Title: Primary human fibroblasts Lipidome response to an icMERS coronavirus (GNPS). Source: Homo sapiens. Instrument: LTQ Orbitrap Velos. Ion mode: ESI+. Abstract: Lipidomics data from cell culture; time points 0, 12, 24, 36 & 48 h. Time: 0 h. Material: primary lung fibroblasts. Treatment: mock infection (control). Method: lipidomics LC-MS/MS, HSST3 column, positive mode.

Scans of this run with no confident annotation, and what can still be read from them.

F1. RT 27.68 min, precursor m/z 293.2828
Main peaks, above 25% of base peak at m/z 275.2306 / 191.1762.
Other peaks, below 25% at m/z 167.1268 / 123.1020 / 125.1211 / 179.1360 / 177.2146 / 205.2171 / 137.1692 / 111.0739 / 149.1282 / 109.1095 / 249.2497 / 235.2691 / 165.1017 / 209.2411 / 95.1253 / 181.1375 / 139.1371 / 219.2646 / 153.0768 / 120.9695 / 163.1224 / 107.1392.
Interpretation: Composition C20H37O+; not identified further. This scan alone may not settle the call. Much of the strong signal is not assigned to this ion.

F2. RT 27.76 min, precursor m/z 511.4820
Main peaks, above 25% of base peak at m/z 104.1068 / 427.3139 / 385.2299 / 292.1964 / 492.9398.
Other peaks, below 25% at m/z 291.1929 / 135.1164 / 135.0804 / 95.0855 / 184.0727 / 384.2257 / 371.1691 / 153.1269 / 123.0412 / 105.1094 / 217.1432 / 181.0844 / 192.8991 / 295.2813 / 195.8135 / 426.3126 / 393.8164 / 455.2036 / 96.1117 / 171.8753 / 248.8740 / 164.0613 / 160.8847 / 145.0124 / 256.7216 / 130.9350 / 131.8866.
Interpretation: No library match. Formula: undetermined. Small ions: 135.1164 C10H15+, 135.0804 C9H11O+, 104.1068 C5H14NO+, 95.0855 C7H11+. Possible markers: 104.1068 (choline).

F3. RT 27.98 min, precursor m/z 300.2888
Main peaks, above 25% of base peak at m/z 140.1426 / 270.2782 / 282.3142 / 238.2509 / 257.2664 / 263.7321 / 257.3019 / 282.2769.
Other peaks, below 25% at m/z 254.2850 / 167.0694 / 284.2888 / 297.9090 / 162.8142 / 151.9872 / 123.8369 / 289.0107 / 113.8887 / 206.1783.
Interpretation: Composition C18H38NO2+; not identified further. This scan alone may not settle the call.

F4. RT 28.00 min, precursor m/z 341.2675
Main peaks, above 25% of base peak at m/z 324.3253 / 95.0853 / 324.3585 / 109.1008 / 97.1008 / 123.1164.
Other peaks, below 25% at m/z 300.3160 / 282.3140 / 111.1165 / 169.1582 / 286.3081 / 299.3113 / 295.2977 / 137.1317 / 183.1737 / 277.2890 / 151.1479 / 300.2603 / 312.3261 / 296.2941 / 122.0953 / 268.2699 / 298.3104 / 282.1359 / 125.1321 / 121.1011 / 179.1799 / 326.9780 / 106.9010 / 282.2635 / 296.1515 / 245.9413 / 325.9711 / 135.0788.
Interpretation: Tentative composition C20H37O4+. Another ion of the same compound would help confirm this.

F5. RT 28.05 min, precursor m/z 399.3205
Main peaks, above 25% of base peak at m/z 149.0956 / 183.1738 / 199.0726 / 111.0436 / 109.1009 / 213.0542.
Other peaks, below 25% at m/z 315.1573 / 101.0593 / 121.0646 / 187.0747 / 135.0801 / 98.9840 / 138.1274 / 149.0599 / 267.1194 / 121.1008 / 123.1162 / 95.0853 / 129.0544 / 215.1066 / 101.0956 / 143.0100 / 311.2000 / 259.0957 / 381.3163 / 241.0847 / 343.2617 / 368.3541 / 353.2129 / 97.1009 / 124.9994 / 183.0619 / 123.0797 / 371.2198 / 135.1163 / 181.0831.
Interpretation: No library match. Formula candidates: C22H43N2O4+ (score 0.41, explains 80%). Small ions: 138.1274 C9H16N+, 135.1163 C10H15+, 129.0544 C6H9O3+, 123.1162 C9H15+, 121.1008 C9H13+, 121.0646 C8H9O+, 109.1009 C8H13+, 97.1009 C7H13+, 95.0853 C7H11+.

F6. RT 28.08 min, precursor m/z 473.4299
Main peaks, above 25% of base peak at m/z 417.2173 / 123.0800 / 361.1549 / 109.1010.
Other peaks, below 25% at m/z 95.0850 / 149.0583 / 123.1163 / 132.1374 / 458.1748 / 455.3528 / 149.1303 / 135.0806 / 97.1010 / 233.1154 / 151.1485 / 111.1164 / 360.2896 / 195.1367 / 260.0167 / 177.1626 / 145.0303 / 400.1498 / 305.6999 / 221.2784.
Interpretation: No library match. Formula: undetermined. Small ions: 151.1485 C11H19+, 135.0806 C9H11O+, 132.1374 C7H18NO+, 123.1163 C9H15+, 111.1164 C8H15+, 109.1010 C8H13+, 97.1010 C7H13+, 95.0850 C7H11+.

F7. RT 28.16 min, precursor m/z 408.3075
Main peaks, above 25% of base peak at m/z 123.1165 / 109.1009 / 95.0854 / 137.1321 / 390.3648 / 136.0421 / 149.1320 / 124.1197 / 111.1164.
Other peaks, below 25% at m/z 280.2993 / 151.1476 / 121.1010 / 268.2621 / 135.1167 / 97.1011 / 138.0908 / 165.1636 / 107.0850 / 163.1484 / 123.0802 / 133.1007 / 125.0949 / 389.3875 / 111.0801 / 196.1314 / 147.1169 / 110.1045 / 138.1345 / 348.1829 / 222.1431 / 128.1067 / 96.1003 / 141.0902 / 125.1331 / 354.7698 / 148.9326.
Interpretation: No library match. Formula candidates: C24H42NO4+ (score 0.34, explains 84%). Small ions: 165.1636 C12H21+, 163.1484 C12H19+, 151.1476 C11H19+, 149.1320 C11H17+, 147.1169 C11H15+, 137.1321 C10H17+, 135.1167 C10H15+, 133.1007 C10H13+, 123.1165 C9H15+, 123.0802 C8H11O+, 121.1010 C9H13+, 111.1164 C8H15+, 109.1009 C8H13+, 107.0850 C8H11+, 97.1011 C7H13+, 95.0854 C7H11+.

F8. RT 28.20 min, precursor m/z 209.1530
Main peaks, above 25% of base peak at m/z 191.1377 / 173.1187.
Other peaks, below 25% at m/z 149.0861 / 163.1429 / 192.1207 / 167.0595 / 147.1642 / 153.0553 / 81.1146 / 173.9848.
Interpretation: Likely formula C13H20O2 ([M+H]+, ion C13H21O2+). Much of the strong signal is not assigned to this ion.

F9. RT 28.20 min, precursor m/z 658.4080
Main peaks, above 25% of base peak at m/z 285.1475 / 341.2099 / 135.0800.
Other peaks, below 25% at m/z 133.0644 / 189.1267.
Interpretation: Likely formula C41H52O6 ([M+NH4]+, ion C41H56NO6+). Likely class: Benzene and substituted derivatives.
Ranked candidates for C41H52O6 [M+NH4]+: 22% CC(C)(C)c1ccc(OCC(O)COc2ccc(C(C)(C)c3ccc(OCC(O)COc4ccc(C(C)(C)C)cc4)cc3)cc2)cc1 (in silico) | 78% not listed
Peak formulas, by exact mass: 133.0644 C9H9O+ | 135.0800 C9H11O+ | 189.1267 C13H17O+ | 285.1475 C18H21O3+ | 341.2099 C22H29O3+

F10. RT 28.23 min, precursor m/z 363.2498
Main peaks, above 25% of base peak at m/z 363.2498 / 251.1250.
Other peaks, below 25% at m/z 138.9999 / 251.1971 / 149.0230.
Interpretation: [M+Na]+ of C20H36O4; probably Bis(2-ethylhexyl), CCCCC(CC)COC(=O)C=CC(=O)OCC(CC)CCCC or a near isomer. Likely class: Fatty Acyls.
Ranked candidates for C20H36O4 [M+Na]+: 48% Bis(2-ethylhexyl), CCCCC(CC)COC(=O)C=CC(=O)OCC(CC)CCCC | 7% 2-Butenedioic acid (2Z)-, dioctyl ester, CCCCCCCCOC(=O)C=CC(=O)OCCCCCCCC | 3% bis(6-methylheptyl) (Z)-but-2-enedioate, CC(C)CCCCCOC(=O)C=CC(=O)OCCCCCC(C)C | 42% not listed
Peak formulas, by exact mass: 138.9999 C4H4NaO4+ | 251.1250 C12H20NaO4+ | 251.1971 C14H28NaO2+ | 363.2498 precursor

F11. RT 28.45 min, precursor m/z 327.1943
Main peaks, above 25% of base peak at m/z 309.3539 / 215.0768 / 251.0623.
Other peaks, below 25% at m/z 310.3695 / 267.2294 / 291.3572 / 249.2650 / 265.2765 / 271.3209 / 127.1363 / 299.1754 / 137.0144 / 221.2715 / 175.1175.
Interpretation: Composition C21H27O3+; not identified further. This scan alone may not settle the call. Much of the strong signal is not assigned to this ion.

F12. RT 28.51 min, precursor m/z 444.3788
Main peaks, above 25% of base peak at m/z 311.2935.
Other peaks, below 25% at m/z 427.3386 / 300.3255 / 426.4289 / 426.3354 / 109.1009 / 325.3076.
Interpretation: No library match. Formula candidates: C24H50N3O4+ (score 0.23, explains 70%). Small ions: 109.1009 C8H13+.

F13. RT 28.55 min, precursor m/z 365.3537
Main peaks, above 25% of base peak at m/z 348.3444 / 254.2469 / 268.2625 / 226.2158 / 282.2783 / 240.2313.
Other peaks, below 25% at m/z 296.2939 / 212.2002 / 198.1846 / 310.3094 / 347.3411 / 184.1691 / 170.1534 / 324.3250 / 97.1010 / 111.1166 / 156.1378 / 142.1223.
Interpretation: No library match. Formula: undetermined. Small ions: 111.1166 C8H15+, 97.1010 C7H13+.

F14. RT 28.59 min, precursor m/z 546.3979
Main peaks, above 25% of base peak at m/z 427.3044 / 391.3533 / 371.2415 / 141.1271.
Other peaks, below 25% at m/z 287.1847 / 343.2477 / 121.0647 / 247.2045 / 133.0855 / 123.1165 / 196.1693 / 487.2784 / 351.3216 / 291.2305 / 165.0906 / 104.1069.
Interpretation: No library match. Formula: undetermined. Small ions: 123.1165 C9H15+, 121.0647 C8H9O+.

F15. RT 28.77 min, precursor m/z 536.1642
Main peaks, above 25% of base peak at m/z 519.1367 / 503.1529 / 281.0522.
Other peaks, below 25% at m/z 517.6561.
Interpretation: Likely siloxane background ion. This scan alone may not settle the call.

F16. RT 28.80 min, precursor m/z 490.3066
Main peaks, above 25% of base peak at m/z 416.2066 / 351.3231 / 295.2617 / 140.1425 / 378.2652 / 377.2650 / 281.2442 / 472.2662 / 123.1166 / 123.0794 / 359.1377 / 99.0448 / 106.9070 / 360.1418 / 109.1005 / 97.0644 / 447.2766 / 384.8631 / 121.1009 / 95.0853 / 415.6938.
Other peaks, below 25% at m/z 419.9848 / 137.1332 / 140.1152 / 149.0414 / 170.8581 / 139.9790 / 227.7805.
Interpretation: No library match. Formula: undetermined. Small ions: 140.1425 C9H18N+, 123.1166 C9H15+, 121.1009 C9H13+, 109.1005 C8H13+, 95.0853 C7H11+.
